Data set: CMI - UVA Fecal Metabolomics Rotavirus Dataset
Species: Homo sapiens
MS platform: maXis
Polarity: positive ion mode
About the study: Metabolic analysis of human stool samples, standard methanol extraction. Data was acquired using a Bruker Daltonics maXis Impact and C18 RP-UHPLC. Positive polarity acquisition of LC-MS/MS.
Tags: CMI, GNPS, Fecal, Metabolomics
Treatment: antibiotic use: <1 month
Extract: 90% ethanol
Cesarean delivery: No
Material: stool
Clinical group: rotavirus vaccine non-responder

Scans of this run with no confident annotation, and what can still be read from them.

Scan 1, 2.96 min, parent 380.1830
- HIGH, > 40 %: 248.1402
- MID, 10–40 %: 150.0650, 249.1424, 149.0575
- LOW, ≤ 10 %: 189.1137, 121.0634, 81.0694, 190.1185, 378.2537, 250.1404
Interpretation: [M+H]+ of C18H25N3O6, probably CCCCCC(=O)Cc1cnc2ccn(C3OC(CO)C(O)C3O)c(=O)n12. Class: Pyrimidine nucleosides. (p = 0.73).
Fragment ions: 81.0694: C6H9+; 248.1402: C13H18N3O2+ from *n1ccc2ncc(CC(=O)CCCCC)n2c1=O
Structure candidates for C18H25N3O6 [M+H]+, most likely first: CCCCCC(=O)Cc1cnc2ccn(C3OC(CO)C(O)C3O)c(=O)n12 (73%); something else (27%)

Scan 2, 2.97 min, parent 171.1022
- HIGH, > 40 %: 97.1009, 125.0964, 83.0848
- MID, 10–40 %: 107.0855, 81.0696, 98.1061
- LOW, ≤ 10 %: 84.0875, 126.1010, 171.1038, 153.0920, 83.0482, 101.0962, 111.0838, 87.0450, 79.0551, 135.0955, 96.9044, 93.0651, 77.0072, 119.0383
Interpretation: The ion is C9H15O3+. This scan alone may not settle the call. (p = 0.96).
Fragment ions: 81.0696: C6H9+ (C3H6O3 lost); 83.0848: C6H11+ (C3H4O3 lost); 87.0450: C4H7O2+ (C5H8O lost); 97.1009: C7H13+ (C2H2O3 lost); 101.0962: C6H13O+ (C3H2O2 lost); 107.0855: C8H11+ (CH2O2 + H2O lost); 125.0964: C8H13O+ (CH2O2 lost); 153.0920: C9H13O2+ (H2O lost); 171.1038: precursor
Structure candidates for C9H14O3 [M+H]+, most likely first: 3-butyl-3-methyloxolane-2,5-dione, CCCCC1(C)CC(=O)OC1=O (5%); 3,3,4,4-tetramethyloxane-2,6-dione, CC1(C)CC(=O)OC(=O)C1(C)C (4%); 3-methyl-3-propyloxane-2,6-dione, CCCC1(C)CCC(=O)OC1=O (3%); something else (88%)

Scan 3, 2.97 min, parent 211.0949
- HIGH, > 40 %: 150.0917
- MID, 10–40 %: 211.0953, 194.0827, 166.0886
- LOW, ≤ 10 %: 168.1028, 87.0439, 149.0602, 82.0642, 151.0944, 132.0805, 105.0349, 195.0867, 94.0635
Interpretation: Ion formula probably C9H16NaO4+. This scan alone may not settle the call. Some main peaks are unassigned, so the spectrum may be mixed.

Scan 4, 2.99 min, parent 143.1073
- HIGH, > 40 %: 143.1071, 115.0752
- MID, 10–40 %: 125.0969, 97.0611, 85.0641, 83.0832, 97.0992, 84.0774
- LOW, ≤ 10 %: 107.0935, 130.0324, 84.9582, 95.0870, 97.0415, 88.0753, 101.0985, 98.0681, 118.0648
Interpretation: The ion is C8H15O2+. This scan alone may not settle the call. (p = 0.98).
Fragment ions: 85.0641: C5H9O+ (C3H6O lost); 115.0752: C6H11O2+ (C2H4 lost); 125.0969: C8H13O+ (H2O lost); 143.1071: precursor
Structure candidates for C8H14O2 [M+H]+, most likely first: ethyl 3-hexenoate, CCC=CCC(=O)OCC (29%); ethyl 2-hexenoate, CCCC=CC(=O)OCC (12%); 4-ethyl-4,5-dimethyloxolan-2-one, CCC1(C)CC(=O)OC1C (10%); 3-ethyl-5,5-dimethyloxolan-2-one, CCC1CC(C)(C)OC1=O (3%); something else (46%)

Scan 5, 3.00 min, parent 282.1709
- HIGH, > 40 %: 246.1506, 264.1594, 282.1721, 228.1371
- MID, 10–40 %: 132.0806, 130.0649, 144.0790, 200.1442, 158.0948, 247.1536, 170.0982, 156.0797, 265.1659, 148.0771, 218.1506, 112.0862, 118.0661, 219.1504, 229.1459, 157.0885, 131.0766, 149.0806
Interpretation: Precursor loses H2O to 264.1594. Small ions: 132.0806 C9H10N+. Formula: undetermined. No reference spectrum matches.

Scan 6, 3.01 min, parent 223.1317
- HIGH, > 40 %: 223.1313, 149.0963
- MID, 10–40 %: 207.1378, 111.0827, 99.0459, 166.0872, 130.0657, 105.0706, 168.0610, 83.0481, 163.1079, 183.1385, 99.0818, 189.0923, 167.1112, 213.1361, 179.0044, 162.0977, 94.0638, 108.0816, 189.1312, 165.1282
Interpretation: Small ions: 166.0872 C9H12NO2+, 165.1282 C11H17O+, 149.0963 C10H13O+, 105.0706 C8H9+. Formula: undetermined. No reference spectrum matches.

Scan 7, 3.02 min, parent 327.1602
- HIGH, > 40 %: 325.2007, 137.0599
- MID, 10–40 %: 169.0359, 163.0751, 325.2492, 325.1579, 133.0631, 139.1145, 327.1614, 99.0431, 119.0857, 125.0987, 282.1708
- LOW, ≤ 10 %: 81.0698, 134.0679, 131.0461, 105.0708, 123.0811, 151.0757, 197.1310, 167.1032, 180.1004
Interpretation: The ion is C20H23O4+. Some main peaks are unassigned, so the spectrum may be mixed.

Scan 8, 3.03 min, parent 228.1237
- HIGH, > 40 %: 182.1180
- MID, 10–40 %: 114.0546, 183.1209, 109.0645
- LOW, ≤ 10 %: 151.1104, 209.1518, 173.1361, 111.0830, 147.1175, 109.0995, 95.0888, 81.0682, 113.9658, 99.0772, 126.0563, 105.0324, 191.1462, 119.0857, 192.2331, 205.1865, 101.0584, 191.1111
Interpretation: Ion C11H18NO4+, likely [M+H]+ of C11H17NO4; structure open. Class: Carboxylic acids and derivatives. (p = 0.80).
Fragment ions: 109.0645: C7H9O+; 114.0546: C5H8NO2+; 119.0857: C9H11+; 182.1180: C10H16NO2+ (CH2O2 lost)

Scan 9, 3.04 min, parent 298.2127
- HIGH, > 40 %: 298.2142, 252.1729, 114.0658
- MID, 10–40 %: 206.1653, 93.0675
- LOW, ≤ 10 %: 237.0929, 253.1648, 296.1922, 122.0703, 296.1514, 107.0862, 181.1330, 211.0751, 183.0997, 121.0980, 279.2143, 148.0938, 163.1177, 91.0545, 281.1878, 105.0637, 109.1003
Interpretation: Ranked ion formulas (unconfirmed): C15H28N3O3+ (50% of fragment height). If right, neutral C15H27N3O3, [M+H]+. Assuming C15H28N3O3+: assigned ions: 206.1653 C12H20N3+, 181.1330 C10H17N2O+, 121.0980 C4H13N2O2+, 114.0658 C4H8N3O+, 107.0862 C8H11+, 91.0545 C7H7+. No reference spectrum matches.

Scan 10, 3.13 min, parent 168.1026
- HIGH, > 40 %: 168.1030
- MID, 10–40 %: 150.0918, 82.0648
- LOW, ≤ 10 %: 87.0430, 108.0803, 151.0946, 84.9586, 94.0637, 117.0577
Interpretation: Ion C9H14NO2+, likely [M+H]+ of C9H13NO2; structure open. This scan alone may not settle the call. (p = 0.83).
Fragment ions: 82.0648: C5H8N+ (C4H6O2 lost); 108.0803: C7H10N+ (C2H4O2 lost); 150.0918: C9H12NO+ (H2O lost); 168.1030: precursor
Structure candidates for C9H13NO2 [M+H]+, most likely first: CC(=O)C1C(=O)CC(C)N=C1C (13%); Ecgonidine, CN1C2CC=C(C(=O)O)C1CC2 (3%); something else (84%)

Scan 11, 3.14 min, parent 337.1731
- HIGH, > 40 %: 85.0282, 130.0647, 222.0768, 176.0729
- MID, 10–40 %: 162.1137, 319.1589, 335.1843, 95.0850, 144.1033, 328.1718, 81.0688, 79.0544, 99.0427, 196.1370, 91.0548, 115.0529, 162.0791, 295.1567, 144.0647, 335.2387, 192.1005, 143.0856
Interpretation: Small ions: 143.0856 C11H11+, 130.0647 C9H8N+, 95.0850 C7H11+, 91.0548 C7H7+, 85.0282 C4H5O2+, 79.0544 C6H7+. Commonly read as 130.0647 (indole methylene), 91.0548 (benzyl or tropylium), though other structures fit. Formula: undetermined. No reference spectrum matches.

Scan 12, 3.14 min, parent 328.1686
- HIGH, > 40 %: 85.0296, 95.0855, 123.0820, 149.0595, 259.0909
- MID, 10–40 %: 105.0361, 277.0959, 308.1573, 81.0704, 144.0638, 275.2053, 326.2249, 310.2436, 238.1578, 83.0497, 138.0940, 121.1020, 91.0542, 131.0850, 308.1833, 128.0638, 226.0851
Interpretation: Small ions: 131.0850 C10H11+, 121.1020 C9H13+, 95.0855 C7H11+, 91.0542 C7H7+, 83.0497 C5H7O+, 81.0704 C6H9+. Commonly read as 91.0542 (benzyl or tropylium), though other structures fit. Formula: undetermined. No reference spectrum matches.

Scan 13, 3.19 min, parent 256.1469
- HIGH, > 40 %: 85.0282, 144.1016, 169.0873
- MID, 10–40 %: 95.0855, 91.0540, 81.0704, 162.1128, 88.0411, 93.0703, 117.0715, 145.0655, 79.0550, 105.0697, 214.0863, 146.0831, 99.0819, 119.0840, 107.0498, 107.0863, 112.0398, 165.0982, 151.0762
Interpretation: Small ions: 107.0863 C8H11+, 107.0498 C7H7O+, 105.0697 C8H9+, 95.0855 C7H11+, 93.0703 C7H9+, 91.0540 C7H7+, 81.0704 C6H9+, 79.0550 C6H7+. Commonly read as 91.0540 (benzyl or tropylium), though other structures fit. Formula: undetermined. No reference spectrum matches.

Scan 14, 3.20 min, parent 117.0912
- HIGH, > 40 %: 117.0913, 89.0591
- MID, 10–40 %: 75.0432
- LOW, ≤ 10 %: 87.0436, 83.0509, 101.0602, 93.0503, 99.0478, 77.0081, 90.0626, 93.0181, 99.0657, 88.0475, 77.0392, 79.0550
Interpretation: Ion C6H13O2+, likely [M+H]+ of C6H12O2; structure open. This scan alone may not settle the call. (p = 0.90).
Fragment ions: 75.0432: C3H7O2+ (C3H6 lost); 87.0436: C4H7O2+ (C2H6 lost); 89.0591: C4H9O2+ (C2H4 lost); 101.0602: C5H9O2+ (CH4 lost); 117.0913: precursor
Structure candidates for C6H12O2 [M+H]+, most likely first: Butyl acetate, CCCCOC(C)=O (40%); ethyl butanoate, CCCC(=O)OCC (10%); 3-butyldioxetane, CCCCC1COO1 (7%); something else (43%)

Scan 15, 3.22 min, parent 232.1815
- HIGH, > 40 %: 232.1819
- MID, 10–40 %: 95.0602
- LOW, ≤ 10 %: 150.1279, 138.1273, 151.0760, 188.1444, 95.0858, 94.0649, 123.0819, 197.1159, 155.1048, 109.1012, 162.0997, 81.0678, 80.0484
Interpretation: Ion C14H22N3+, likely [M+H]+ of C14H21N3; structure open. (p = 0.82).
Fragment ions: 94.0649: C6H8N+; 95.0602: C5H7N2+; 95.0858: C7H11+; 109.1012: C8H13+; 138.1273: C9H16N+ (C5H6N2 lost); 150.1279: C10H16N+ (C4H6N2 lost); 188.1444: C13H18N+ (CH4N2 lost); 232.1819: precursor

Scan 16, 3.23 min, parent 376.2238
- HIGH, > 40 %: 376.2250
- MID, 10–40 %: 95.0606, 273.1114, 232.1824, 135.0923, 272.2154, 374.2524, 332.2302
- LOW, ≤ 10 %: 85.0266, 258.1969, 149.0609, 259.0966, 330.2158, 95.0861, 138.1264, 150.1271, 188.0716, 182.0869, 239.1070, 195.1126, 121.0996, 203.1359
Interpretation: Ranked ion formulas (unconfirmed): C20H30N3O4+ (54% of fragment height). If right, neutral C20H29N3O4, [M+H]+. Assuming C20H30N3O4+: peaks explained: 259.0966 C15H15O4+, 258.1969 C16H24N3+, 195.1126 C10H15N2O2+, 188.0716 C11H10NO2+, 150.1271 C10H16N+, 135.0923 C8H11N2+, 95.0861 C7H11+, 95.0606 C5H7N2+. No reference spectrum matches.

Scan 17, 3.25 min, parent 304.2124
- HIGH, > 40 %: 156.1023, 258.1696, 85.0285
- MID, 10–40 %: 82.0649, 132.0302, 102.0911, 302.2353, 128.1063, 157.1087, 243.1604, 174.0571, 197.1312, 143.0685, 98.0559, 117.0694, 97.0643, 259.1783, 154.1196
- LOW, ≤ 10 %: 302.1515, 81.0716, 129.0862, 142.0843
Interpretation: Ion C15H30NO5+, likely [M+H]+ of C15H29NO5; structure open. (p = 0.79).
Fragment ions: 82.0649: C5H8N+; 85.0285: C4H5O2+; 97.0643: C6H9O+; 102.0911: C5H12NO+; 117.0694: C9H9+; 128.1063: C7H14NO+; 132.0302: C4H6NO4+; 156.1023: C8H14NO2+; 243.1604: C13H23O4+ (C2H7NO lost); 258.1696: C13H24NO4+ (C2H6O lost)

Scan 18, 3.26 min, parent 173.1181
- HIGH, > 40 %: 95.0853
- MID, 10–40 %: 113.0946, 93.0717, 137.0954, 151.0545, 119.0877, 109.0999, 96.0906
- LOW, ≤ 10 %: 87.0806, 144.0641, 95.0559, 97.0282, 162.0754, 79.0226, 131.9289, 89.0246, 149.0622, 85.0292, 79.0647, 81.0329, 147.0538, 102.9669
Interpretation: Ion C9H17O3+, likely [M+H]+ of C9H16O3; structure open. (p = 0.82).
Fragment ions: 81.0329: C5H5O+ (C4H12O2 lost); 85.0292: C4H5O2+ (C5H12O lost); 87.0806: C5H11O+ (C4H6O2 lost); 95.0853: C7H11+ (C2H6O3 lost); 137.0954: C9H13O+ (2 H2O lost)

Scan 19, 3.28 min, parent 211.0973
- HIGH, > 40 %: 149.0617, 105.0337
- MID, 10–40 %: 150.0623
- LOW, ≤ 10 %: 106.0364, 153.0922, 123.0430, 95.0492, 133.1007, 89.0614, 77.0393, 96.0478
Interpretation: The ion is C11H15O4+. This scan alone may not settle the call. Some main peaks are unassigned, so the spectrum may be mixed.

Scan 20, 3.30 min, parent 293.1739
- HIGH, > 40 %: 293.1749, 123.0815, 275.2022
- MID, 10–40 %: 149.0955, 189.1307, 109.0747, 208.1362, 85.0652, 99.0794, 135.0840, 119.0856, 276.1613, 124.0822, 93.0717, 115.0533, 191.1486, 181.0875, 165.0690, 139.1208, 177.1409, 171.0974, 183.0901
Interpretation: Ion formula probably C17H25O4+. This spectrum alone may not be enough to confirm it. Some main peaks are unassigned, so the spectrum may be mixed.

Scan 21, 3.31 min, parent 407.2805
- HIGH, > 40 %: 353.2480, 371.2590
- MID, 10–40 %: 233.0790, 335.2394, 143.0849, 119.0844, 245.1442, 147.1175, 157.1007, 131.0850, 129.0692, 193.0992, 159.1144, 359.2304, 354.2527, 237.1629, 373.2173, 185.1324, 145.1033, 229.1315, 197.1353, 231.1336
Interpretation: Ion C24H39O5+, likely [M+H]+ of C24H38O5; structure open.

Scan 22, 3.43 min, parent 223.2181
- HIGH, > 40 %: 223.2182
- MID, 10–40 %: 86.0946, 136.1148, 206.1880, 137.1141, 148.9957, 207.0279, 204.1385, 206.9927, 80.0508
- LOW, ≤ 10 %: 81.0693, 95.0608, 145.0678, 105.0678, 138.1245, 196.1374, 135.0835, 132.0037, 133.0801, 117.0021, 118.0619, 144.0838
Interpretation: The ion is C14H27N2+. This scan alone may not settle the call.
